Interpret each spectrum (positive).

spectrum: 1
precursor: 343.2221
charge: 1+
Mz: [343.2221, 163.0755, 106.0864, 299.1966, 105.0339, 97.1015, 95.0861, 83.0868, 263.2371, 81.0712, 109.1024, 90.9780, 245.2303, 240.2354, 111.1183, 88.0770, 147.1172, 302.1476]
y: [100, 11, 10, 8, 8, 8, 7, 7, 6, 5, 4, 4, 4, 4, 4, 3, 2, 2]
assignment: ["C17H31N2O5+ (precursor)", "C10H11O2+ loss of C7H20N2O3", "C4H12NO2+", "C15H27N2O4+ loss of C2H4O", "C7H5O+", "C7H13+", "C7H11+", null, null, null, "C8H13+", null, null, null, null, null, "C11H15+ loss of C6H16N2O5", null]
Interpretation: Best ion formula, uncertain: C17H31N2O5+. This scan alone may not settle the call. Elutes at 5.5 min.

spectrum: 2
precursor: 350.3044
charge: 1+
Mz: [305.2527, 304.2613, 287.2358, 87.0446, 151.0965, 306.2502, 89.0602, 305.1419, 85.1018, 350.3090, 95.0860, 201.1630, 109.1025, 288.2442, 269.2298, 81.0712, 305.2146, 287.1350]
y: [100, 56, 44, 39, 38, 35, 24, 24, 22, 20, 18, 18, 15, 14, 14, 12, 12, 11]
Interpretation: Composition C22H40NO2+; not identified further. This scan alone may not settle the call. Elutes at 5.5 min.

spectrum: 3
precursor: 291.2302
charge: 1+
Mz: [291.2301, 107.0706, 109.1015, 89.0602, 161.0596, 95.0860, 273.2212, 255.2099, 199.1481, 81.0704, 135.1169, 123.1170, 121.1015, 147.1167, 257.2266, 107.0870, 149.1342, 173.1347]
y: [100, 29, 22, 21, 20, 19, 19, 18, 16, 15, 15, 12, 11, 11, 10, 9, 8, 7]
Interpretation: Mass differences fit H2O to 273.2212, 2 H2O to 255.2099. Small ions: 147.1167 C11H15+, 135.1169 C10H15+, 123.1170 C9H15+, 121.1015 C9H13+, 109.1015 C8H13+, 95.0860 C7H11+, 89.0602 C4H9O2+, 81.0704 C6H9+. Elutes at 5.6 min.

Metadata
Listed for the study as a whole: Homo sapiens, environmental samples
MS platform: Orbitrap (Q-Exactive)
Study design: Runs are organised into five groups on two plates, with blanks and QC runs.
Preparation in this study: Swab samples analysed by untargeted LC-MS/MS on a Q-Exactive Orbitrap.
Material: swab
MassIVE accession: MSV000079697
